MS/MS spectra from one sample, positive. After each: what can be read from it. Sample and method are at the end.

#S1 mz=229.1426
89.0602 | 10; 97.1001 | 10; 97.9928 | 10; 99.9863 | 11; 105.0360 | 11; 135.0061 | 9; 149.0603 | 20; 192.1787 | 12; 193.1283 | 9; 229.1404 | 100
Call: Mass differences fit C5H8O4 to 97.1001. Small ions: 97.1001 C7H13+, 89.0602 C4H9O2+. Possible markers: 89.0602 (polyethylene glycol unit). No confident formula. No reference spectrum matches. RT 68 s.

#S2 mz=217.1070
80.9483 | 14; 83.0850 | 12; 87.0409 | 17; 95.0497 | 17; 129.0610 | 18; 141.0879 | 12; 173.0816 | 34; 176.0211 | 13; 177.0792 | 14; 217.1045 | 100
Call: Small ions: 95.0497 C6H7O+, 83.0850 C6H11+. No confident formula. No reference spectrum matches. RT 69 s.

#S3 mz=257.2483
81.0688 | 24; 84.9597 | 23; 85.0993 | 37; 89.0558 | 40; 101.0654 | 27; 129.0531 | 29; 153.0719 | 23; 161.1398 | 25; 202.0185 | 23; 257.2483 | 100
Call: Ion formula probably C16H33O2+. A better scan would help confirm this. Much of the strong signal is not assigned to this ion. RT 69 s.

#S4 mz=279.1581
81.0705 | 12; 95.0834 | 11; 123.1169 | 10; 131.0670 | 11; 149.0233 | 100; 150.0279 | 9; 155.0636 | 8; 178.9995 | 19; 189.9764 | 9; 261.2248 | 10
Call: Ion C16H23O4+, likely [M+H]+ of C16H22O4; structure open. Likely class: Benzene and substituted derivatives. RT 70 s.
Candidates for C16H22O4 [M+H]+, with the chance of each: Dibutyl phthalate, CCCCOC(=O)c1ccccc1C(=O)OCCCC (0.21); Diisobutyl phthalate, CC(C)COC(=O)c1ccccc1C(=O)OCC(C)C (0.03); not listed (0.76)

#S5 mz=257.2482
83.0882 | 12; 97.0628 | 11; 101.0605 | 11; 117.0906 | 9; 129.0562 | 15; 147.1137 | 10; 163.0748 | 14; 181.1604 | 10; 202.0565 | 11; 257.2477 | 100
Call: Ion formula probably C16H33O2+. RT 70 s.

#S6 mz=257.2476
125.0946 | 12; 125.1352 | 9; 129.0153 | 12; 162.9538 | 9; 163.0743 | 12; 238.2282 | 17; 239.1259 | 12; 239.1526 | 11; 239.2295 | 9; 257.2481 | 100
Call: Ion formula probably C16H33O2+. RT 71 s.

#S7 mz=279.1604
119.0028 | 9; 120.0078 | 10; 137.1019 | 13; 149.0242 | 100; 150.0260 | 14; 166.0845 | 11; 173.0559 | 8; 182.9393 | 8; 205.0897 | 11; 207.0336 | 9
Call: Ion C16H23O4+, likely [M+H]+ of C16H22O4; structure open. Likely class: Benzene and substituted derivatives. RT 71 s.
Candidates for C16H22O4 [M+H]+, with the chance of each: Dibutyl phthalate, CCCCOC(=O)c1ccccc1C(=O)OCCCC (0.34); Butyl isobutyl phthalate, CCCCOC(=O)c1ccccc1C(=O)OCC(C)C (0.05); not listed (0.61)

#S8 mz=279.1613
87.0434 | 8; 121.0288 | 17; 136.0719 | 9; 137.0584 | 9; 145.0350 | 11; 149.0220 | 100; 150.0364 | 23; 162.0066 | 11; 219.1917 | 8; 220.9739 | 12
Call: Small ions: 87.0434 C4H7O2+. No confident formula. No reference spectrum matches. RT 72 s.

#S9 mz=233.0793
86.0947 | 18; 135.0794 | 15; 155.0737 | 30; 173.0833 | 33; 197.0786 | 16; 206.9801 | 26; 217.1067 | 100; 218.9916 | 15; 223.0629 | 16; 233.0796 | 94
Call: No confident formula. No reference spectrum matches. RT 74 s.

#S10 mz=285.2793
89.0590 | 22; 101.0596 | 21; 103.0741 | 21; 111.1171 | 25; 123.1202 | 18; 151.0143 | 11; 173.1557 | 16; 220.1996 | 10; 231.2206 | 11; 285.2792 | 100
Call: Ion formula probably C18H37O2+. RT 75 s.

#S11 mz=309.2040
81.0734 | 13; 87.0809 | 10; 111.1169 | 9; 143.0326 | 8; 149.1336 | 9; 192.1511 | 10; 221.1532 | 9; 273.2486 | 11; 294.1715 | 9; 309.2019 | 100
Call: Small ions: 111.1169 C8H15+, 87.0809 C5H11O+. No confident formula. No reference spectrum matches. RT 77 s.

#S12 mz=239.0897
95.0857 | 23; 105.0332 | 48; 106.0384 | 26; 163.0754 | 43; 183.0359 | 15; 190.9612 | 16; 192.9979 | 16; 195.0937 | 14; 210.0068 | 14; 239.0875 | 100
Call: Ion formula probably C10H16NaO5+. A better scan would help confirm this. RT 78 s.

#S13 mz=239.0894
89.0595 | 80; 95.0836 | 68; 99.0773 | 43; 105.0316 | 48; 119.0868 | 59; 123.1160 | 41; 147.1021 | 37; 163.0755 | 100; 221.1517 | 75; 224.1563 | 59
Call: Small ions: 147.1021 C7H15O3+, 89.0595 C4H9O2+. Possible markers: 89.0595 (polyethylene glycol unit). No confident formula. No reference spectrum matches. RT 79 s.

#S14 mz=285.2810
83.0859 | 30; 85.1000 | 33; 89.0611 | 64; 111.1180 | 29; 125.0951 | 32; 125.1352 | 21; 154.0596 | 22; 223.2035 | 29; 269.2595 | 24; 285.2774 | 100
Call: Ion formula probably C18H37O2+. A better scan would help confirm this. Much of the strong signal is not assigned to this ion. RT 85 s.

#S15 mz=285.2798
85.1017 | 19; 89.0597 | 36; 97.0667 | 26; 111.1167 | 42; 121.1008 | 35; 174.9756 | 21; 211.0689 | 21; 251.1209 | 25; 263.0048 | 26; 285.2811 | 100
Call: Small ions: 111.1167 C8H15+, 89.0597 C4H9O2+, 85.1017 C6H13+. Possible markers: 89.0597 (polyethylene glycol unit). No confident formula. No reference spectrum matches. RT 86 s.

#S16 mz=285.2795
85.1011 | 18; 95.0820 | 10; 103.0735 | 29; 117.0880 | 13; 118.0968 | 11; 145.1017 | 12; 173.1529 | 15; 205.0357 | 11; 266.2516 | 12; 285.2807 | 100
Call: Ion formula probably C18H37O2+. RT 87 s.

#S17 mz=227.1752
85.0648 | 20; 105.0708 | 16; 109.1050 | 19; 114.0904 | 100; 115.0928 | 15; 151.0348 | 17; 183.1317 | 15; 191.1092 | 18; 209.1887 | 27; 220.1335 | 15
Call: Ion formula probably C12H23N2O2+. Much of the strong signal is not assigned to this ion. RT 89 s.

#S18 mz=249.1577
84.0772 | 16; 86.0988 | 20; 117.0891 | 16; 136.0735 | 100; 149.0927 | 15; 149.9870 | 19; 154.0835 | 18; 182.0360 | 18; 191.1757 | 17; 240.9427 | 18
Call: Composition C12H22N2NaO2+; not identified further. A better scan would help confirm this. RT 89 s.

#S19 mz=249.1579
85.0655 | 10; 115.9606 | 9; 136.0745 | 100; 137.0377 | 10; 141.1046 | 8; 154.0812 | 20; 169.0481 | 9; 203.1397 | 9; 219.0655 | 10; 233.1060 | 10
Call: Composition C12H22N2NaO2+; not identified further. A better scan would help confirm this. RT 91 s.

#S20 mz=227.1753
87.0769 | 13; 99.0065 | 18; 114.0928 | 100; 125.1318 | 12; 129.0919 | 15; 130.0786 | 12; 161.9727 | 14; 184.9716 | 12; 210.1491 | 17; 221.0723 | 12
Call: Mass differences fit NH3 to 210.1491. Composition C12H23N2O2+; not identified further. RT 91 s.

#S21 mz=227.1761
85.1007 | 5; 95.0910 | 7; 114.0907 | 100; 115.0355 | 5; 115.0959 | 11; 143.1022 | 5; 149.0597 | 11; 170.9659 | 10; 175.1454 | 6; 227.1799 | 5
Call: Ion formula probably C12H23N2O2+. RT 95 s.

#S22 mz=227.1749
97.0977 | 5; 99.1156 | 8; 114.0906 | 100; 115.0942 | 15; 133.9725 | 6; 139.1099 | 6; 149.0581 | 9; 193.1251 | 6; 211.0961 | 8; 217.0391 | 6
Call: Ion formula probably C12H23N2O2+. RT 96 s.

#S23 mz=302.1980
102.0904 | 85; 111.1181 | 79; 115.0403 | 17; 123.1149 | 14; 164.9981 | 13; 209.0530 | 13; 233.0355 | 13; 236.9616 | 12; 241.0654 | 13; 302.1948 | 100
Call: Ion formula probably C15H28NO5+. A better scan would help confirm this. RT 96 s.

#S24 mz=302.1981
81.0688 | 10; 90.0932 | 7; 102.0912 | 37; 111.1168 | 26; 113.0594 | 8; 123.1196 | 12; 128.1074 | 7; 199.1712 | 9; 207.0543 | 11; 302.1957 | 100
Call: Ion formula probably C15H28NO5+. A better scan would help confirm this. RT 97 s.

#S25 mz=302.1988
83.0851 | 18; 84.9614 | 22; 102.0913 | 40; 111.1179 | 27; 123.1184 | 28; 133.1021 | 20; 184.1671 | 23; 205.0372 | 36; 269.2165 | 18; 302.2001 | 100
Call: Small ions: 83.0851 C6H11+. No confident formula. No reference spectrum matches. RT 99 s.

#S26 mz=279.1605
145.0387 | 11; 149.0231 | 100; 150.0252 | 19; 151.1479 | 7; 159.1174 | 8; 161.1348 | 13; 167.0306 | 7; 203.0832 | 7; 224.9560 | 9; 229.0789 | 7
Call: Ion C16H23O4+, likely [M+H]+ of C16H22O4; structure open. Likely class: Benzene and substituted derivatives. RT 102 s.
Candidates for C16H22O4 [M+H]+, with the chance of each: Diisobutyl phthalate, CC(C)COC(=O)c1ccccc1C(=O)OCC(C)C (0.22); di-sec-butyl phthalate, CCC(C)OC(=O)c1ccccc1C(=O)OC(C)CC (0.03); not listed (0.75)

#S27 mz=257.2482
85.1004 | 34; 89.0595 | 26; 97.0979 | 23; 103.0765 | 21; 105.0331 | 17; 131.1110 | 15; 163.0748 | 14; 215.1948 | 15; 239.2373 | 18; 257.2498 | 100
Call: Mass differences fit H2O to 239.2373. Small ions: 89.0595 C4H9O2+, 85.1004 C6H13+. Possible markers: 89.0595 (polyethylene glycol unit). No confident formula. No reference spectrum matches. RT 103 s.

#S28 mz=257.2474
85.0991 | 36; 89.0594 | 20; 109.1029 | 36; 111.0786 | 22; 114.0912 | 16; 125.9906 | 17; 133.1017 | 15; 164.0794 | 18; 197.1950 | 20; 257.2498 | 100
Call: Small ions: 89.0594 C4H9O2+. Possible markers: 89.0594 (polyethylene glycol unit). No confident formula. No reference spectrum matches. RT 104 s.

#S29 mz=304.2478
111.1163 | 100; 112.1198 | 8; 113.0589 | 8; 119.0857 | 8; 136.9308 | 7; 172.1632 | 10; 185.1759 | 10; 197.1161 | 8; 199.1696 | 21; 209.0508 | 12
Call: Ion formula probably C16H34NO4+. RT 104 s.
Candidates for C16H30O4 [M+NH4]+, with the chance of each: 2,2,4-Trimethyl-1,3-pentadienol diisobutyrate, CC(C)C(=O)OCC(C)(C)C(OC(=O)C(C)C)C(C)C (0.30); 2,4,4-trimethylpentane-1,3-diyl bis(2-methylpropanoate), CC(C)C(=O)OCC(C)C(OC(=O)C(C)C)C(C)(C)C (0.04); not listed (0.66)

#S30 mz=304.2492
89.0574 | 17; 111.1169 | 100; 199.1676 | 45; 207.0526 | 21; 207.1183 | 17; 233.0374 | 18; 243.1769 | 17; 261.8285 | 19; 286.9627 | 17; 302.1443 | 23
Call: Ion formula probably C16H34NO4+. Much of the strong signal is not assigned to this ion. RT 105 s.

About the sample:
Mass spectrometer: maXis
Run type: blank
Method: RP C18 LC-MS/MS positive, maXis qTOF
Title: AMG 500 antibiotics 09222016
